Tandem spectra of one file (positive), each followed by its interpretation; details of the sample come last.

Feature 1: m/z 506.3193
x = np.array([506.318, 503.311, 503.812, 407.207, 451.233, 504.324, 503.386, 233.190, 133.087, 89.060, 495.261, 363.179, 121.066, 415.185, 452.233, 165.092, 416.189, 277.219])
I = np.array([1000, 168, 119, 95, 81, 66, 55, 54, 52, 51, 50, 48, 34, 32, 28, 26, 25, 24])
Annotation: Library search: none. No formula scored well. Low-mass fragments fit 165.092 C10H13O2+, 133.087 C6H13O3+, 89.060 C4H9O2+. RT 7.4 min.

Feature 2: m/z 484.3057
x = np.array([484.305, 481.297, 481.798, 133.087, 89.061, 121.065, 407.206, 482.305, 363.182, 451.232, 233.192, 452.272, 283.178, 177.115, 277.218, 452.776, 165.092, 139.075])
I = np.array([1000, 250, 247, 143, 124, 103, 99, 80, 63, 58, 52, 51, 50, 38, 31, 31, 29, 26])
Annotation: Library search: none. No formula scored well. Low-mass fragments fit 165.092 C10H13O2+, 121.065 C8H9O+. RT 7.5 min.

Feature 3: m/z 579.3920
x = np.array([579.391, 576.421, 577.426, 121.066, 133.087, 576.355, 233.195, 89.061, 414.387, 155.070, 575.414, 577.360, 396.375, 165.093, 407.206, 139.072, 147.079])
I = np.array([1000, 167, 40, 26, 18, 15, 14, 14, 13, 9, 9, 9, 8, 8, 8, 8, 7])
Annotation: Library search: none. No formula scored well. Low-mass fragments fit 133.087 C6H13O3+, 89.061 C4H9O2+. RT 7.5 min.

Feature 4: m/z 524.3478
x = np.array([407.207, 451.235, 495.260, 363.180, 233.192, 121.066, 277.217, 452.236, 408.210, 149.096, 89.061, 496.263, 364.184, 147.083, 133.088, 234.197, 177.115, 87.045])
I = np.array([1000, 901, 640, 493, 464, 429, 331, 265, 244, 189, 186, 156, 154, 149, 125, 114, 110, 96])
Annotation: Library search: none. No formula scored well. Low-mass fragments fit 87.045 C4H7O2+. RT 7.6 min.

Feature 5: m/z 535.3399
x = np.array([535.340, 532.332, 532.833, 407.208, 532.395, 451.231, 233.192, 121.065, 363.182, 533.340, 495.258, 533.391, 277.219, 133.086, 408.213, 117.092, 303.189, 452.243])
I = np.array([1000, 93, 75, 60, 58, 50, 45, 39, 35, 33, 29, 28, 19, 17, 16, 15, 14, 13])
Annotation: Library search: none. No formula scored well. Low-mass fragments fit 133.086 C6H13O3+, 121.065 C8H9O+. RT 7.6 min.

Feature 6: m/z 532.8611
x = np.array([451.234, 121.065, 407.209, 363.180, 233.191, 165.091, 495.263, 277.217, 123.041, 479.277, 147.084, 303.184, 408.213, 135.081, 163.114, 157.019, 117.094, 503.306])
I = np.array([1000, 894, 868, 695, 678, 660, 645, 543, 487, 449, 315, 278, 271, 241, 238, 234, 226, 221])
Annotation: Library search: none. No formula scored well. Low-mass fragments fit 135.081 C9H11O+, 121.065 C8H9O+. RT 7.6 min.

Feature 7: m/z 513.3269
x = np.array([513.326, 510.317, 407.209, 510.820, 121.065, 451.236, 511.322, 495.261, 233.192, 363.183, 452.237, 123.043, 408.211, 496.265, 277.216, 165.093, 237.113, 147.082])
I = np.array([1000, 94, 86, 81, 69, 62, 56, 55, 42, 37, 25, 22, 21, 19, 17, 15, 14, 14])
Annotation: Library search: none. No formula scored well. Low-mass fragments fit 121.065 C8H9O+. RT 7.6 min.

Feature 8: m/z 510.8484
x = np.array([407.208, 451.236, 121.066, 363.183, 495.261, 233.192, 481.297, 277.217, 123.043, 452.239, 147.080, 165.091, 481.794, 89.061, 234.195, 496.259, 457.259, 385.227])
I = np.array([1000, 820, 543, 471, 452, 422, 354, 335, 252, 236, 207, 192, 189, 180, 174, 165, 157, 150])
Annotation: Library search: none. No formula scored well. Low-mass fragments fit 121.066 C8H9O+. RT 7.7 min.

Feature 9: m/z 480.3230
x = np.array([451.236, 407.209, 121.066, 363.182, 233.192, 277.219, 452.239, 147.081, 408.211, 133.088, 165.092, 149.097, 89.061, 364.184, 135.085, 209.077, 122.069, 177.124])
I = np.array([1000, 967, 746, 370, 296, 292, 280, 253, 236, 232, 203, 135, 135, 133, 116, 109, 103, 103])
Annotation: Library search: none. No formula scored well. Low-mass fragments fit 149.097 C10H13O+. RT 7.7 min.

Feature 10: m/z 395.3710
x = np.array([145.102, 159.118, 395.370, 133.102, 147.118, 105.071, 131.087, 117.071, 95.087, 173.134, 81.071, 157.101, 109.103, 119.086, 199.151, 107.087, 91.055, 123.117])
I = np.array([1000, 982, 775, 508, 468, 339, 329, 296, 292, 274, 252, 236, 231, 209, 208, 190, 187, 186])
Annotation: Likely formula C29H50O2 ([M+H-2H2O]+, ion C29H47+). Likely class: Steroids and steroid derivatives. (p = 0.90). RT 7.7 min.
Peak assignments: m/z 81.071 C6H9+; m/z 91.055 C7H7+; m/z 105.071 C8H9+; m/z 107.087 C8H11+; m/z 117.071 C9H9+; m/z 119.086 C9H11+; m/z 123.117 C9H15+; m/z 133.102 C10H13+; m/z 145.102 C11H13+; m/z 157.101 C12H13+; m/z 395.370 C29H47+ (precursor)

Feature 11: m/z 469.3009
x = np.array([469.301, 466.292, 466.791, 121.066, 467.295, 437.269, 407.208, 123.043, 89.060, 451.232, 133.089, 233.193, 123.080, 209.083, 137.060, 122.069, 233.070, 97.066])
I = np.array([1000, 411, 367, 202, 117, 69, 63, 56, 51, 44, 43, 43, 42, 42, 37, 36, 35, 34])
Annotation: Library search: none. No formula scored well. Low-mass fragments fit 89.060 C4H9O2+. RT 7.7 min.

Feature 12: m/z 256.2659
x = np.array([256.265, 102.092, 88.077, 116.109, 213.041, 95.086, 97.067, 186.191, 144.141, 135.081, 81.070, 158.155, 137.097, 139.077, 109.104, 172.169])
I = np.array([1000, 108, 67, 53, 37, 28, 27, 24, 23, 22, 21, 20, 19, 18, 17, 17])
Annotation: Composition C16H34NO+; not identified further. This scan alone may not settle the call. RT 7.8 min.

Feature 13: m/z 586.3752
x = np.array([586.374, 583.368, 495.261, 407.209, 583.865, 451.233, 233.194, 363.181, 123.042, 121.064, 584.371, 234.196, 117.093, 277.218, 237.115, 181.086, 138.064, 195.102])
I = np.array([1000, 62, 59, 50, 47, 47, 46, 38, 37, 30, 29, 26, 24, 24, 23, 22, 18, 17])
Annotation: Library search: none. No formula scored well. RT 7.8 min.

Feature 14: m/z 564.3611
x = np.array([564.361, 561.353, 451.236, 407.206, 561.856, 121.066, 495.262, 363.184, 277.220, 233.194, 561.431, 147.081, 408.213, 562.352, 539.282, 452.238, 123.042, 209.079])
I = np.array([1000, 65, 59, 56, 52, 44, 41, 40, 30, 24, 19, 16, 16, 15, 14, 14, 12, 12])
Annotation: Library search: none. No formula scored well. Low-mass fragments fit 121.066 C8H9O+. RT 7.8 min.

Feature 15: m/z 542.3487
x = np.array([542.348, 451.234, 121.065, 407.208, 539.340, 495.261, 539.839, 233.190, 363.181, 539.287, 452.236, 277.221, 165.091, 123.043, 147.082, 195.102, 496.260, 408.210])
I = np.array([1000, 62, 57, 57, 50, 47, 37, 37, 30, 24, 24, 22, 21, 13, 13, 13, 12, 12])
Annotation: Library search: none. No formula scored well. Low-mass fragments fit 121.065 C8H9O+. RT 7.8 min.

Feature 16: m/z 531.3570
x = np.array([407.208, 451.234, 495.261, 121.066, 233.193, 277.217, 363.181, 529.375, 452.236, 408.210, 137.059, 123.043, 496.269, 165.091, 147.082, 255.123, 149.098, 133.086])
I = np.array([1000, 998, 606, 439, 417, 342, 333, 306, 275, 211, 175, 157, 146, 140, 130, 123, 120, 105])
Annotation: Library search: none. No formula scored well. Low-mass fragments fit 133.086 C6H13O3+. RT 7.8 min.

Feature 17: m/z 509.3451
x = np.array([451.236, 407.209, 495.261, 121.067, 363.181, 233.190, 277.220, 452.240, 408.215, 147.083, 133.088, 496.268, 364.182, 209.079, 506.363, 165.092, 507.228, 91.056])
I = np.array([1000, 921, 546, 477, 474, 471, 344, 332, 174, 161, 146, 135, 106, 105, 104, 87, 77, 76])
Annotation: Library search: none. No formula scored well. RT 7.9 min.

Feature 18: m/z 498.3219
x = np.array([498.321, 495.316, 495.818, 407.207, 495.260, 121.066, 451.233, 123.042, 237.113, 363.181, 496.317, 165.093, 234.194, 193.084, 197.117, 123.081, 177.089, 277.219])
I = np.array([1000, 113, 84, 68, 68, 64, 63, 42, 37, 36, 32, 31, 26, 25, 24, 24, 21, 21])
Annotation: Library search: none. No formula scored well. Low-mass fragments fit 123.081 C8H11O+, 121.066 C8H9O+. RT 7.9 min.

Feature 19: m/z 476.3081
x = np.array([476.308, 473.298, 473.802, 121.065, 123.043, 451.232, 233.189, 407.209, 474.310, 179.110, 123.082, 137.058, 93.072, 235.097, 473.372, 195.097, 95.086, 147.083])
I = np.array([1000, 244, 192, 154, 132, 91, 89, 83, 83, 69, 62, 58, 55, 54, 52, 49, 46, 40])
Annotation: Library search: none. No formula scored well. Low-mass fragments fit 121.065 C8H9O+, 95.086 C7H11+. RT 8.0 min.

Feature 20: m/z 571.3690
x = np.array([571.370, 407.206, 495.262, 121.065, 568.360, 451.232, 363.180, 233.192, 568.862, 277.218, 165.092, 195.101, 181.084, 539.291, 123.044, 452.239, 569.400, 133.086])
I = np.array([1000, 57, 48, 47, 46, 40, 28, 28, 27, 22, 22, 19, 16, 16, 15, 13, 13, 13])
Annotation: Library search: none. No formula scored well. Low-mass fragments fit 133.086 C6H13O3+, 121.065 C8H9O+. RT 8.0 min.

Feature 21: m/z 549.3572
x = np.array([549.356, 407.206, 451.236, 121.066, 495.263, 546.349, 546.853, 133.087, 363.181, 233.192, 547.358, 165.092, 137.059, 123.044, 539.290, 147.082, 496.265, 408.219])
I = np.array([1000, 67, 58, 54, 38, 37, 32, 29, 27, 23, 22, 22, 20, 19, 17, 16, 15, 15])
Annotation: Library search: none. No formula scored well. Low-mass fragments fit 165.092 C10H13O2+, 133.087 C6H13O3+, 123.044 C7H7O2+. RT 8.1 min.

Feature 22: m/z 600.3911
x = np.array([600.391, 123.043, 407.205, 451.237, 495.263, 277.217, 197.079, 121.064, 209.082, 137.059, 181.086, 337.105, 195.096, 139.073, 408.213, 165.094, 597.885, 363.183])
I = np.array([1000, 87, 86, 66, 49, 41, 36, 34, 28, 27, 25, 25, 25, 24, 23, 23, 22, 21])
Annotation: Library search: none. No formula scored well. RT 8.2 min.

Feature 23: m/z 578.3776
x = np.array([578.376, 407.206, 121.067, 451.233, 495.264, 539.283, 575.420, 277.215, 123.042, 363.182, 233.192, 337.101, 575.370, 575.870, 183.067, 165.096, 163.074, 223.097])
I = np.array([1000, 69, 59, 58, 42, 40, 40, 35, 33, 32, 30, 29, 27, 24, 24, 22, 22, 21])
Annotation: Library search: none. No formula scored well. RT 8.3 min.

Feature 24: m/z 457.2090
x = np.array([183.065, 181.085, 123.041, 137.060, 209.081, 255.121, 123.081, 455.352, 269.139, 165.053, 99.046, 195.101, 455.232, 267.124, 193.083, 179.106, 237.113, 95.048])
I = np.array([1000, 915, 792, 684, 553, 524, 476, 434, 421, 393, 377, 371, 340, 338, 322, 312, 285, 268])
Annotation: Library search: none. Candidate ion formulas, none certain: C23H29N4O6+ 0.10. Low-mass fragments fit 123.081 C8H11O+. RT 8.8 min.

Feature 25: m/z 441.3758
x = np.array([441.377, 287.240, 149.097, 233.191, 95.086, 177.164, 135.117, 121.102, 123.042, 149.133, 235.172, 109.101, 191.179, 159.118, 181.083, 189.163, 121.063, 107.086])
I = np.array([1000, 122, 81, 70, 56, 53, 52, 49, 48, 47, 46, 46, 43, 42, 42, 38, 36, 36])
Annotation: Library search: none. No formula scored well. Low-mass fragments fit 159.118 C12H15+, 149.133 C11H17+, 149.097 C10H13O+, 135.117 C10H15+, 121.102 C9H13+, 109.101 C8H13+, 107.086 C8H11+, 95.086 C7H11+. RT 8.8 min.

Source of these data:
Organism or sample type: Homo sapiens
MS platform: maXis
Method: C18 RP-UHPLC, positive mode, Bruker maXis
Clinical group: preterm infant
Material: infant stool
Dataset: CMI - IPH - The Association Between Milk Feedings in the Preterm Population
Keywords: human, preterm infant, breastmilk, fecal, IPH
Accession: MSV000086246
